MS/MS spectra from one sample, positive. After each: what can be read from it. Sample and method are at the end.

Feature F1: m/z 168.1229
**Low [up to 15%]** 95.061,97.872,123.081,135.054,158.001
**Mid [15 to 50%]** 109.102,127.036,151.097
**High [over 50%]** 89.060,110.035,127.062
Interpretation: Tentatively Triethylene glycol, OCCOCCOCCO or a related isomer (C6H14O4, [M+NH4]+). Observed at 7.8 min. CE 35.

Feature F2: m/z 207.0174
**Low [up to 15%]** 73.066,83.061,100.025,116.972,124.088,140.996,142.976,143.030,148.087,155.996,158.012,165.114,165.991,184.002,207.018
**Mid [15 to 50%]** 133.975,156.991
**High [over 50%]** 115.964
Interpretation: Likely inorganic or metal-containing ion. Observed at 7.8 min. CE 35.

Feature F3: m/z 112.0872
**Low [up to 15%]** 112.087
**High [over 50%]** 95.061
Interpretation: Best ion formula, uncertain: C5H10N3+. Another ion of the same compound would help confirm this. Observed at 7.8 min. CE 35.
Assigned peaks: 112.087 C5H10N3+ (precursor) | 95.061 C5H7N2+ (loss of NH3)

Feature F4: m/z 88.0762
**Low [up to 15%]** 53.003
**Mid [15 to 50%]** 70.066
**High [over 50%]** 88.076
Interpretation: Composition C4H10NO+; not identified further. A better scan would help confirm this. The spectrum may be mixed. Observed at 8.0 min. CE 35.
Assigned peaks: 88.076 C4H10NO+ (precursor) | 70.066 C4H8N+ (loss of H2O)
Possible structures for C4H9NO [M+H]+ (probability): 2-(1-Aziridinyl)ethanol, OCCN1CC1: 0.09 | (1-methylaziridin-2-yl)methanol, CN1CC1CO: 0.04 | 3-aminobut-3-en-2-ol, C=C(N)C(C)O: 0.03 | 2-(methylamino)prop-2-en-1-ol, C=C(CO)NC: 0.03 | something else: 0.81

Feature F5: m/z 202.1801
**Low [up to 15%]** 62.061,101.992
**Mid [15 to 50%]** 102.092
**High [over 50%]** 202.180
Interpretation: Best ion formula, uncertain: C11H24NO2+. Observed at 7.8 min. CE 35.
Assigned peaks: 202.180 C11H24NO2+ (precursor) | 102.092 C5H12NO+ | 62.061 C2H8NO+
Possible structures for C11H23NO2 [M+H]+ (probability): 4-Hydroxy-1-(2-hydroxyethyl)-2,2,6,6-tetramethylpiperidine, CC1(C)CC(O)CC(C)(C)N1CCO: 0.36 | something else: 0.64

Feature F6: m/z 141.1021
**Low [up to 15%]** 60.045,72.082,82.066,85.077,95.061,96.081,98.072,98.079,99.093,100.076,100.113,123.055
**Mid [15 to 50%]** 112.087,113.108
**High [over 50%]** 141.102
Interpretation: Composition C7H13N2O+; not identified further. Observed at 8.1 min. CE 35.
Assigned peaks: 141.102 C7H13N2O+ (precursor) | 113.108 C6H13N2+ (loss of CO) | 100.076 C5H10NO+ (loss of C2H3N) | 99.093 C5H11N2+ (loss of C2H2O) | 96.081 C6H10N+ (loss of CH3NO) | 95.061 C5H7N2+ (loss of C2H6O) | 85.077 C4H9N2+ (loss of C3H4O) | 82.066 C5H8N+ (loss of C2H5NO) | 72.082 C4H10N+ (loss of C3H3NO) | 60.045 C2H6NO+ (loss of C5H7N)

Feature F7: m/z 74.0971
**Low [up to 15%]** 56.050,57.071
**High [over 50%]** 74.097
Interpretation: Best ion formula, uncertain: C4H12N+. Likely class: Organonitrogen compounds. Observed at 7.9 min. CE 35.
Assigned peaks: 74.097 C4H12N+ (precursor) | 57.071 C4H9+ (loss of NH3)

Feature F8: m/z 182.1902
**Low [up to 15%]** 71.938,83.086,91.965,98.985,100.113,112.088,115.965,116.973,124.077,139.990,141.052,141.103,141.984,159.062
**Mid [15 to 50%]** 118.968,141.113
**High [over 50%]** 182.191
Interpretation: Best ion formula, uncertain: C12H24N+. Observed at 7.8 min. CE 35.

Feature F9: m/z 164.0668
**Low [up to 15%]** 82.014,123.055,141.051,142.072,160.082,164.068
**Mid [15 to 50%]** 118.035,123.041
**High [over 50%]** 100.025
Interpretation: Probably not a sample metabolite as such: magnesium adduct ion, MgC6H10N3O+. Observed at 7.8 min. CE 35.

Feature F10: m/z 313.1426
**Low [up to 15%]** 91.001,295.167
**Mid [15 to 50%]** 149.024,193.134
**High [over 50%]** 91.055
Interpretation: [M+H]+ of C19H20O4; probably Benzyl butyl phthalate, CCCCOC(=O)c1ccccc1C(=O)OCc1ccccc1 or a near isomer. Likely class: Benzene and substituted derivatives. Observed at 7.8 min. CE 35.
Assigned peaks: 149.024 C8H5O3+ | 91.055 C7H7+
Possible structures for C19H20O4 [M+H]+ (probability): Benzyl butyl phthalate, CCCCOC(=O)c1ccccc1C(=O)OCc1ccccc1: 0.85 | something else: 0.15

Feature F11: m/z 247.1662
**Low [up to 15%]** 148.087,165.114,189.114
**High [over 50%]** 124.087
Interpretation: Best ion formula, uncertain: C12H19N6+. A better scan would help confirm this. Observed at 7.8 min. CE 35.
Assigned peaks: 148.087 C8H10N3+ (loss of C4H9N3) | 124.087 C6H10N3+

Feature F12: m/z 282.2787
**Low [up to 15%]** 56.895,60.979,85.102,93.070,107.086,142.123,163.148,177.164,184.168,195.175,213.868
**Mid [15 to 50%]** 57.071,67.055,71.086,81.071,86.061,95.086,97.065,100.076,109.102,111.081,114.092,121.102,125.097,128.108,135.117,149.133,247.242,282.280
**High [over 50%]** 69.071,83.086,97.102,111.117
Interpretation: Likely formula C18H35NO ([M+H]+, ion C18H36NO+). Likely class: Fatty Acyls. Observed at 7.9 min. CE 35.
Assigned peaks: 282.280 C18H36NO+ (precursor) | 247.242 C18H31+ (loss of H2O + NH3) | 195.175 C13H23O+ (loss of C5H13N) | 149.133 C11H17+ | 142.123 C8H16NO+ | 135.117 C10H15+ | 128.108 C7H14NO+ | 125.097 C8H13O+ | 121.102 C9H13+ | 114.092 C6H12NO+ | 111.117 C8H15+ | 111.081 C7H11O+ | 109.102 C8H13+ | 107.086 C8H11+ | 100.076 C5H10NO+ | 97.102 C7H13+ | 97.065 C6H9O+ | 95.086 C7H11+ | 93.070 C7H9+ | 86.061 C4H8NO+ | 85.102 C6H13+ | 83.086 C6H11+ | 81.071 C6H9+ | 71.086 C5H11+ | 69.071 C5H9+ | 67.055 C5H7+ | 57.071 C4H9+

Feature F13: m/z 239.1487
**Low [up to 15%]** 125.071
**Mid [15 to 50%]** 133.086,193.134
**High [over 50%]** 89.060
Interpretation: Tentatively pentaethylene glycol, OCCOCCOCCOCCOCCO (C10H22O6, [M+H]+). Observed at 7.9 min. CE 35.
Assigned peaks: 133.086 C6H13O3+ | 89.060 C4H9O2+
Possible structures for C10H22O6 [M+H]+ (probability): pentaethylene glycol, OCCOCCOCCOCCOCCO: 0.54 | something else: 0.46

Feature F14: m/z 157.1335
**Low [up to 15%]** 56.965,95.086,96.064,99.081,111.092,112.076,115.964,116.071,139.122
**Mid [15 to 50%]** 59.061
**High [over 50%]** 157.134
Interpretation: Likely formula C8H16N2O ([M+H]+, ion C8H17N2O+). Observed at 7.8 min. CE 35.
Assigned peaks: 157.134 C8H17N2O+ (precursor) | 139.122 C8H15N2+ (loss of H2O) | 112.076 C6H10NO+ (loss of C2H7N) | 111.092 C6H11N2+ (loss of C2H6O) | 99.081 C6H11O+ (loss of C2H6N2) | 95.086 C7H11+ (loss of CH6N2O) | 59.061 C2H7N2+ (loss of C6H10O)

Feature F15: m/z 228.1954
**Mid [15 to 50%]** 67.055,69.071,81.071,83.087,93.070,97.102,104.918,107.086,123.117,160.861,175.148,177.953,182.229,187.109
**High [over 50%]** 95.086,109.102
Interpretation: Composition C13H26NO2+; not identified further. A better scan would help confirm this. Observed at 7.9 min. CE 35.
Assigned peaks: 175.148 C13H19+ (loss of 2 H2O + NH3) | 123.117 C9H15+ | 109.102 C8H13+ | 107.086 C8H11+ | 97.102 C7H13+ | 95.086 C7H11+ | 93.070 C7H9+ | 83.087 C6H11+ | 81.071 C6H9+ | 69.071 C5H9+ | 67.055 C5H7+

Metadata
Sample: blank or medium control
